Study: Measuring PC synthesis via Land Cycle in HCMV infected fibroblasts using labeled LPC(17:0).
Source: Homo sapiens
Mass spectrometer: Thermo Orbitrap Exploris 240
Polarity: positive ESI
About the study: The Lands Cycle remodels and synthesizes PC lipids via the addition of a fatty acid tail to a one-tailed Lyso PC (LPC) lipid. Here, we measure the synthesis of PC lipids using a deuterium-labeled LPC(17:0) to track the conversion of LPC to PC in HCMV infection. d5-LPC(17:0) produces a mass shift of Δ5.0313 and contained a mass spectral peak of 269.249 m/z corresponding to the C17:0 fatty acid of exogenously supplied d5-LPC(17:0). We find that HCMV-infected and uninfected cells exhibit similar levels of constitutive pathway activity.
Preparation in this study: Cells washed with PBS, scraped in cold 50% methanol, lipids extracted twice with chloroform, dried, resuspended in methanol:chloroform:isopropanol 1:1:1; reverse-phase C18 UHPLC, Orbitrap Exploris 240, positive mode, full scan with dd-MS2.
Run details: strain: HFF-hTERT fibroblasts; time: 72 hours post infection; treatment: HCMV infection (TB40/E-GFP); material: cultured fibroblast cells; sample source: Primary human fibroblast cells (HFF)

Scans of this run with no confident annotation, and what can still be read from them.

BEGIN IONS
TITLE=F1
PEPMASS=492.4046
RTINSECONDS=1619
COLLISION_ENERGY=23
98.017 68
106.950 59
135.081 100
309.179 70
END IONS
Tentative composition C30H54NO4+. A better scan would help confirm this. Some main peaks are unassigned, so the spectrum may be mixed.

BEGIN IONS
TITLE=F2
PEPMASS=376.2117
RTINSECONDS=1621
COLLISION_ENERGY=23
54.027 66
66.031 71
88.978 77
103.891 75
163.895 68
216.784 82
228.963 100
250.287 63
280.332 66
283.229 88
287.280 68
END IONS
Tentative composition C21H30NO5+. Another ion of the same compound would help confirm this. Some main peaks are unassigned, so the spectrum may be mixed.

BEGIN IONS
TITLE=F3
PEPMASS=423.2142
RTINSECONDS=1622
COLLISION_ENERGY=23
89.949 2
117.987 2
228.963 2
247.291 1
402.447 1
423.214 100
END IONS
Tentative composition C24H32NaO5+. Another ion of the same compound would help confirm this.

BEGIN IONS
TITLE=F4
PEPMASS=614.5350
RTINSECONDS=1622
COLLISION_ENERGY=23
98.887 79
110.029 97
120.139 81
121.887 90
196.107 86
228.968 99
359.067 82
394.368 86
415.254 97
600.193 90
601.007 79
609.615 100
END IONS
Tentative composition C36H72NO6+. A better scan would help confirm this. Some main peaks are unassigned, so the spectrum may be mixed.

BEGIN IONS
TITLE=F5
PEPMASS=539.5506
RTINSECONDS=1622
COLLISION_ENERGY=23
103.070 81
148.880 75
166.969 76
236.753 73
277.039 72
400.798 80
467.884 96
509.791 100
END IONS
Reads as inorganic or metal-containing ion.

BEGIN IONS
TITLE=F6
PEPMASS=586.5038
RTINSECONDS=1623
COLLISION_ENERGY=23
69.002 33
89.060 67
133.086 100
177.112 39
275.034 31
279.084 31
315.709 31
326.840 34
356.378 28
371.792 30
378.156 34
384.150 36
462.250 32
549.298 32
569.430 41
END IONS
Tentative composition C34H68NO6+. A better scan would help confirm this. Some main peaks are unassigned, so the spectrum may be mixed.

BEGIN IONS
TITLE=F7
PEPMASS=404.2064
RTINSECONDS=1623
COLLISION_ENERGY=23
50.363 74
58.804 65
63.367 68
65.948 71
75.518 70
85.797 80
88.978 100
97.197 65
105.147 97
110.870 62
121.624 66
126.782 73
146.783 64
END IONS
Tentative composition C22H30NO6+. A better scan would help confirm this. Some main peaks are unassigned, so the spectrum may be mixed.

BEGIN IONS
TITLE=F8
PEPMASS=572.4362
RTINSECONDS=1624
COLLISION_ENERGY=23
133.086 57 C6H13O3+
177.112 40 C8H17O4+
191.081 20
200.794 19
229.217 29
392.434 20
471.148 22
543.149 25
555.409 100 C28H59O10+ (NH3 lost)
572.439 56 C28H62NO10+ precursor
END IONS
Ion C28H62NO10+, likely [M+NH4]+ of C28H58O10; structure open.
Chance of each structure for C28H58O10 [M+NH4]+: 0.46 CCCCCCCCCCOCCOCCOCCOCCOCCOCCOCCOCCOCCO; 0.54 none of these

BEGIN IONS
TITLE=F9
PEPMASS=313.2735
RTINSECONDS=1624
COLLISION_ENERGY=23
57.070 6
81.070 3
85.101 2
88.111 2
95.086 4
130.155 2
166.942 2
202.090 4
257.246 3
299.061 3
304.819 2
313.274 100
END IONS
Tentative composition C19H37O3+.

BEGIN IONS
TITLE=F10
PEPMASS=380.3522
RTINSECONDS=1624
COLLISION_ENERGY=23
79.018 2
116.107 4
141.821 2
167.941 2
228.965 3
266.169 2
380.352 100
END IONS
Tentative composition C24H46NO2+. A better scan would help confirm this.

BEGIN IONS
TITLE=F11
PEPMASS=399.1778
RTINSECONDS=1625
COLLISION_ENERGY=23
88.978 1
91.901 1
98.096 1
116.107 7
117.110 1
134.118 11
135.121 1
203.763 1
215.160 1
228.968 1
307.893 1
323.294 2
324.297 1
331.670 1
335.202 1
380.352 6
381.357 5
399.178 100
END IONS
No formula scored well. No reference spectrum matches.

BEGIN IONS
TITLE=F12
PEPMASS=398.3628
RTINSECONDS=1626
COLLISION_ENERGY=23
83.991 2
98.096 5 C6H12N+
116.107 44 C6H14NO+
134.118 61 C6H16NO2+
182.907 2
202.090 3
217.925 2
295.048 2
323.295 11 C21H39O2+ (C3H9NO lost)
380.352 59 C24H46NO2+ (H2O lost)
398.363 100 C24H48NO3+ precursor
END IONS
A weak lead: FA 18:1 amide of diisopropanolamine, C24H47NO3, [M+H]+.

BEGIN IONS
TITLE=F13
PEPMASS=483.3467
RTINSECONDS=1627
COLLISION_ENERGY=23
109.019 9
202.078 71 C16H10+•
371.223 16 C23H31O4+ (C8H16 lost)
427.283 78 C27H39O4+ (C4H8 lost)
427.465 10
483.341 100 C31H47O4+ precursor
END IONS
Tentative composition C31H47O4+. The spectrum may be mixed.

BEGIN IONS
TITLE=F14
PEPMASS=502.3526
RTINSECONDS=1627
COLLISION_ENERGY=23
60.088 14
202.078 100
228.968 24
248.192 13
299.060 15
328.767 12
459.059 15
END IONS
Reads as siloxane background ion. A better scan would help confirm this.

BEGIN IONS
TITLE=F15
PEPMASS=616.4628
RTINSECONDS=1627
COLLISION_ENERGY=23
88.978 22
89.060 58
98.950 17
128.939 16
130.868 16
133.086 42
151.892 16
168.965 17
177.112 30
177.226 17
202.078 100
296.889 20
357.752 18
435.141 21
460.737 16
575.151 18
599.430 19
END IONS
Tentative composition C30H66NO11+.

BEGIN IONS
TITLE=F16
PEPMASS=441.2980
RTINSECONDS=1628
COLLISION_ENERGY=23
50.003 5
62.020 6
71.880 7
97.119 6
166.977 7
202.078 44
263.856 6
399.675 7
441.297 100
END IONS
Tentative composition C26H42NaO4+. Another ion of the same compound would help confirm this. The spectrum may be mixed.
